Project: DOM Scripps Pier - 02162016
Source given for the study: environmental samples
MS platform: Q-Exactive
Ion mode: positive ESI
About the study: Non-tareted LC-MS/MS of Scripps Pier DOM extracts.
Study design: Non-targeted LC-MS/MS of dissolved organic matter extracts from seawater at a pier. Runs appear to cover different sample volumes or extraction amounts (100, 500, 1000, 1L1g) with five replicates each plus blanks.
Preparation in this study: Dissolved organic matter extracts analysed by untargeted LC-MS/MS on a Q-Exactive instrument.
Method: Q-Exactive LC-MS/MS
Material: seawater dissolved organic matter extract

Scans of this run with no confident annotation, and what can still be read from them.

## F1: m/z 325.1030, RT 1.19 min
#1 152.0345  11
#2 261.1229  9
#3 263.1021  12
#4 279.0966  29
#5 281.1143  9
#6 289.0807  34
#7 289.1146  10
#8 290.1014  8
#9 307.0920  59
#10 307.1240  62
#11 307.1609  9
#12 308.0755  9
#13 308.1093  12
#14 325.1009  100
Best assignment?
Ion formula C14H17N2O7+; adduct and structure open.

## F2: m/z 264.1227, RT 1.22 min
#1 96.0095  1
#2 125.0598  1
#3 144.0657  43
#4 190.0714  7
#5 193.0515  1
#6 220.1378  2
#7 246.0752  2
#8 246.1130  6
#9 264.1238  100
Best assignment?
C14H18NO4+; most likely C14H17NO4 as [M+H]+. No structure assigned. Confidence 0.77.
Chance of each structure for C14H17NO4 [M+H]+: 2-morpholin-4-yl-4-oxo-4-phenylbutanoic acid, O=C(CC(C(=O)O)N1CCOCC1)c1ccccc1, p=0.25; none of these, p=0.75
Fragment ions: m/z 264.1238 precursor; m/z 246.1130 C14H16NO3+; m/z 144.0657 C6H10NO3+

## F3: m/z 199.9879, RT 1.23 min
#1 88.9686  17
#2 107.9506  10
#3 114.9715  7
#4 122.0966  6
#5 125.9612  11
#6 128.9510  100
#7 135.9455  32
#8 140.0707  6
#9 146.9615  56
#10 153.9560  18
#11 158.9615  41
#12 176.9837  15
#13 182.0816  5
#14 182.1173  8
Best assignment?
Likely inorganic or metal-containing ion. Confidence 0.80.

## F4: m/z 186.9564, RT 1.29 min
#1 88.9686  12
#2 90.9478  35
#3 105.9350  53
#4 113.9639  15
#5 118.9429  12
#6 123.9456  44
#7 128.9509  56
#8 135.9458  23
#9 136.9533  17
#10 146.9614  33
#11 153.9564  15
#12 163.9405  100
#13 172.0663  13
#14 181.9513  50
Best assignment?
Likely inorganic or metal-containing ion. Confidence 0.80.

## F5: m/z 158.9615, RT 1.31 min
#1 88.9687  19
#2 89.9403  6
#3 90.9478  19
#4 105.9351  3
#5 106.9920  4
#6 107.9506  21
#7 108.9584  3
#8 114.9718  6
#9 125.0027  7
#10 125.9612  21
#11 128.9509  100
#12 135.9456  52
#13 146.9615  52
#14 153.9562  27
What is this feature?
Likely inorganic or metal-containing ion. Confidence 0.80.

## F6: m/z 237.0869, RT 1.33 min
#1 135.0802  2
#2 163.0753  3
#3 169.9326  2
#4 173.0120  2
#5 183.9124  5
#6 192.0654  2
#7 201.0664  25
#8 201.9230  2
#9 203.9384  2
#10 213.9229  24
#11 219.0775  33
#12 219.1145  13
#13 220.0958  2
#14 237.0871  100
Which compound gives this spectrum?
Best ion formula, uncertain: C11H13N2O4+. Confidence 0.56.
Fragment ions: m/z 237.0871 precursor; m/z 219.0775 C11H11N2O3+; m/z 201.0664 C11H9N2O2+; m/z 192.0654 C10H10NO3+; m/z 163.0753 C10H11O2+; m/z 135.0802 C9H11O+

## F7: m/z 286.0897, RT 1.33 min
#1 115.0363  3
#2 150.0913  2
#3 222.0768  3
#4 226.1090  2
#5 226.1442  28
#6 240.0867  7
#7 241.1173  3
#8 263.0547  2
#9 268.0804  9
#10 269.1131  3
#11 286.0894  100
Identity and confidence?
Best ion formula, uncertain: C10H17NNaO7+.

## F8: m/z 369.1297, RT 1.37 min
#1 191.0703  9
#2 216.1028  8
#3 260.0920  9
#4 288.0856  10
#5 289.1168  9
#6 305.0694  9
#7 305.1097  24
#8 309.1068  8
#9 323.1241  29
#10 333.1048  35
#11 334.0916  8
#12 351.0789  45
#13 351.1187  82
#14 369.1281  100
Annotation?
Precursor loses H2O to 351.1187, CH2O2 to 323.1241.

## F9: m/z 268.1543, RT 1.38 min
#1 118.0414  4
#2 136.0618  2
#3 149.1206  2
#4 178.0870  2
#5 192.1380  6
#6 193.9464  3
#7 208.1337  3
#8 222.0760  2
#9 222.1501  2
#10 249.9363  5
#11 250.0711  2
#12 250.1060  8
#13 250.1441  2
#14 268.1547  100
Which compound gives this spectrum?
Best ion formula, uncertain: C14H22NO4+. This scan alone may not settle the call.

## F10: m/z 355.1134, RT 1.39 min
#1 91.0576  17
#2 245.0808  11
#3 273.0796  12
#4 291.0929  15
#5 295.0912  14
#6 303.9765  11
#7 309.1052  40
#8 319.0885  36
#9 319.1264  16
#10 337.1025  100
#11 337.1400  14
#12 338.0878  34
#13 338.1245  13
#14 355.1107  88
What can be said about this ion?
Precursor loses NH3 to 338.0878, H2O to 337.1025.

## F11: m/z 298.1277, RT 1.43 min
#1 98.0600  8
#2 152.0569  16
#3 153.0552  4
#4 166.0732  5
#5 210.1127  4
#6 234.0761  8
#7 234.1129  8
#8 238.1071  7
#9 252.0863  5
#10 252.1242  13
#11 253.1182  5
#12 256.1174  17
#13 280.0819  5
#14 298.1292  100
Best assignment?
Precursor loses C2H2O to 256.1174, C2H6O to 252.0863, C2H4O2 to 238.1071, CH2O2 + H2O to 234.1129. Fragments with one fitting formula: 153.0552 C8H9O3+.

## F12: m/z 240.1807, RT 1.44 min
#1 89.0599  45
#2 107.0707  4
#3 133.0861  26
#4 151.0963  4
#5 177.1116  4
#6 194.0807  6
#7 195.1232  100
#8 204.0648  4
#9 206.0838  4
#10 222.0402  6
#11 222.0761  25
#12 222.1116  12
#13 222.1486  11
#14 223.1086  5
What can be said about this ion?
C10H26NO5+; most likely C10H22O5 as [M+NH4]+. No structure assigned. This scan alone may not settle the call. Confidence 0.85.
Fragment ions: m/z 195.1232 C8H19O5+; m/z 151.0963 C6H15O4+; m/z 89.0599 C4H9O2+

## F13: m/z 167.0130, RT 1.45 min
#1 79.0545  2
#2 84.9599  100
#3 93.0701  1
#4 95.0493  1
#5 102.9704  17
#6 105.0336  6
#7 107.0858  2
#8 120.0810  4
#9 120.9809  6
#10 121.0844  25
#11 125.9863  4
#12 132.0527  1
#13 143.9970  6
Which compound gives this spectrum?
Likely inorganic or metal-containing ion. This scan alone may not settle the call. Confidence 0.78.

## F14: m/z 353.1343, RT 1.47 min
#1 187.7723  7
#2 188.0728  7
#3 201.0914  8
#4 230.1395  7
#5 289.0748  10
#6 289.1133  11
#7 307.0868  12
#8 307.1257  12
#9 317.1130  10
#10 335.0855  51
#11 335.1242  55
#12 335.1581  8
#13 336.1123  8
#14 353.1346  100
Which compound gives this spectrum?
Best ion formula, uncertain: C16H21N2O7+. This scan alone may not settle the call.

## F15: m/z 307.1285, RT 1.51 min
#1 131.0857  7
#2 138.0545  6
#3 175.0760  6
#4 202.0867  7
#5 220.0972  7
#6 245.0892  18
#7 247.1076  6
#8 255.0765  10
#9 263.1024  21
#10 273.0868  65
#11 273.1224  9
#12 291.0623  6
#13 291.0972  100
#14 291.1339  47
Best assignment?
Best ion formula, uncertain: C15H19N2O5+. This scan alone may not settle the call. Confidence 0.86.
Fragment ions: m/z 291.0972 C14H15N2O5+; m/z 273.0868 C14H13N2O4+; m/z 263.1024 C13H15N2O4+; m/z 255.0765 C14H11N2O3+; m/z 247.1076 C13H15N2O3+; m/z 220.0972 C12H14NO3+; m/z 202.0867 C12H12NO2+; m/z 175.0760 C11H11O2+; m/z 138.0545 C7H8NO2+; m/z 131.0857 C10H11+

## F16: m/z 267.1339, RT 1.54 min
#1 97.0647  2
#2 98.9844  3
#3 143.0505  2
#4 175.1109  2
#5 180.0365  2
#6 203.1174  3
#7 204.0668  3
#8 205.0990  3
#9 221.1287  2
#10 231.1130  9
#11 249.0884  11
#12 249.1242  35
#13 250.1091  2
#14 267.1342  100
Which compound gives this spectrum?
Best ion formula, uncertain: C13H19N2O4+. Confidence 0.77.
Chance of each structure for C13H18N2O4 [M+H]+: COc1cc(OC)nc(C2CCCCC2C(=O)O)n1, p=0.14; Jenamidine C, CCC=C(CO)C1=CC(=O)N2CCCC(=O)C2(O)N1, p=0.03; none of these, p=0.83
Fragment ions: m/z 267.1342 precursor; m/z 249.1242 C13H17N2O3+; m/z 231.1130 C13H15N2O2+; m/z 221.1287 C12H17N2O2+; m/z 204.0668 C11H10NO3+; m/z 203.1174 C12H15N2O+; m/z 97.0647 C6H9O+

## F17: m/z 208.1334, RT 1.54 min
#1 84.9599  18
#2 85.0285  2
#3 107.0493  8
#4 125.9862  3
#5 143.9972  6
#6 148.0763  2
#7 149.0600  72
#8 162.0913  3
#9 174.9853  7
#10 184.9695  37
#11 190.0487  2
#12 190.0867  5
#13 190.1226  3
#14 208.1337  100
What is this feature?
Ion formula C12H18NO2+; adduct and structure open. This scan alone may not settle the call. Confidence 0.98.
Fragment ions: m/z 208.1337 precursor; m/z 149.0600 C9H9O2+; m/z 107.0493 C7H7O+

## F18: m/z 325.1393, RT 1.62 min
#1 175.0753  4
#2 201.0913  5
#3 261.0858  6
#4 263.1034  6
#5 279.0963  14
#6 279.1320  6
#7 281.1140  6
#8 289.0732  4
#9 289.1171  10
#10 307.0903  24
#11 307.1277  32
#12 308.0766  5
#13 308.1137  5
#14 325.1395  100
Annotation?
Best ion formula, uncertain: C15H21N2O6+. This scan alone may not settle the call.

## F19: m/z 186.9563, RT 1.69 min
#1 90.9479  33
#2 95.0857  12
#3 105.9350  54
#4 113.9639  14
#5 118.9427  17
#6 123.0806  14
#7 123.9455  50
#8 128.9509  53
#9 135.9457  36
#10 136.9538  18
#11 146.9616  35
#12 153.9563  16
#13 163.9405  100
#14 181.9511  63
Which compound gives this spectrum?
Likely inorganic or metal-containing ion. Confidence 0.80.

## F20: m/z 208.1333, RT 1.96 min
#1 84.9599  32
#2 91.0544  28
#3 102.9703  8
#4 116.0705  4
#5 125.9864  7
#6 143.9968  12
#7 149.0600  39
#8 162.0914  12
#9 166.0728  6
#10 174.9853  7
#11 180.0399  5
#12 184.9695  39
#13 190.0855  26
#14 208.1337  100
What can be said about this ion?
Ion formula C12H18NO2+; adduct and structure open.

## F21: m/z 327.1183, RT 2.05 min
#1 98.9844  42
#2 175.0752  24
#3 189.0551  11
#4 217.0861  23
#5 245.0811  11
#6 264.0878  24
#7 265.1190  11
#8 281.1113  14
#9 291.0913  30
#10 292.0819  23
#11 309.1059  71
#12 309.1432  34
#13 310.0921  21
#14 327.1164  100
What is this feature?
Precursor loses NH3 to 310.0921, H2O + NH3 to 292.0819.

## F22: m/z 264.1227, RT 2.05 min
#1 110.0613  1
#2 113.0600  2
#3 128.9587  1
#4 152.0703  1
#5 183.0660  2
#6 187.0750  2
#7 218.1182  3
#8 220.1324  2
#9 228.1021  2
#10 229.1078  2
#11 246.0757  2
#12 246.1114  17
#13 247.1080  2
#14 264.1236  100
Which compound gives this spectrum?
Ion formula C14H18NO4+; adduct and structure open. This scan alone may not settle the call.

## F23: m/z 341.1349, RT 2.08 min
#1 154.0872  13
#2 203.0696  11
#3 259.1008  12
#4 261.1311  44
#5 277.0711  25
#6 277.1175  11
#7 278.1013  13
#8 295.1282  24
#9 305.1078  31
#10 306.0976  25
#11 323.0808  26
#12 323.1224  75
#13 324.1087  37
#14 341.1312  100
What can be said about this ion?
Precursor loses NH3 to 324.1087, H2O + NH3 to 306.0976. Fragments with one fitting formula: 154.0872 C8H12NO2+.

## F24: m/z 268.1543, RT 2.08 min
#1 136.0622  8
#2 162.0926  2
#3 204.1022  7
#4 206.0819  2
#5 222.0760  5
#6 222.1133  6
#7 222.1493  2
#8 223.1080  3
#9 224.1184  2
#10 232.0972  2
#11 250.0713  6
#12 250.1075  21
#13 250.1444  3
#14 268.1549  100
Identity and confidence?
Ion formula C14H22NO4+; adduct and structure open. This scan alone may not settle the call.

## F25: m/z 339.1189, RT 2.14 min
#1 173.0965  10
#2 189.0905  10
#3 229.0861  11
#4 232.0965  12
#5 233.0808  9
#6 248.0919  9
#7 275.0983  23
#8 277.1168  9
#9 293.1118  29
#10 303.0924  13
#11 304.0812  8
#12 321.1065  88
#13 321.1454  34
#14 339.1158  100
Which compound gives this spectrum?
No confident match or formula.

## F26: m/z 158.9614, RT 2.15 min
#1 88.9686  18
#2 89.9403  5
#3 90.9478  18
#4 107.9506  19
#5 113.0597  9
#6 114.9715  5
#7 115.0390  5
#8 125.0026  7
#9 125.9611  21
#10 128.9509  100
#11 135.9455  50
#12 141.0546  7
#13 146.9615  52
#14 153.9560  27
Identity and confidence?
Likely inorganic or metal-containing ion. Confidence 0.80.

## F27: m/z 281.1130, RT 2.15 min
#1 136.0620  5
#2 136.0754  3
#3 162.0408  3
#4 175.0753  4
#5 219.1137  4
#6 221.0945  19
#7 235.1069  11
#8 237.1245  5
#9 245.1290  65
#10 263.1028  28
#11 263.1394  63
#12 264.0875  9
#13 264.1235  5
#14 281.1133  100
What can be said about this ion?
Best ion formula, uncertain: C13H17N2O5+. This ion alone may not settle the call.

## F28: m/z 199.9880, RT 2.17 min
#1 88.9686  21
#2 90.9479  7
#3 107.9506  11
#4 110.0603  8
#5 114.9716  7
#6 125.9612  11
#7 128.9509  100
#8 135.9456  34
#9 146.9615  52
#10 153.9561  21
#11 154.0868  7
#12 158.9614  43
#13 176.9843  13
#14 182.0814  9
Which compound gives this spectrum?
Likely inorganic or metal-containing ion. Confidence 0.80.

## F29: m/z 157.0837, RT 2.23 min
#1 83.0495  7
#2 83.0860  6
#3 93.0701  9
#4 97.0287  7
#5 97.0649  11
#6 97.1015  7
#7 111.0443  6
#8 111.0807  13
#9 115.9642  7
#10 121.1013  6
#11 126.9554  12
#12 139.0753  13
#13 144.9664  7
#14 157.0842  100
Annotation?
Fragments with one fitting formula: 111.0443 C6H7O2+, 97.0287 C5H5O2+, 83.0495 C5H7O+.
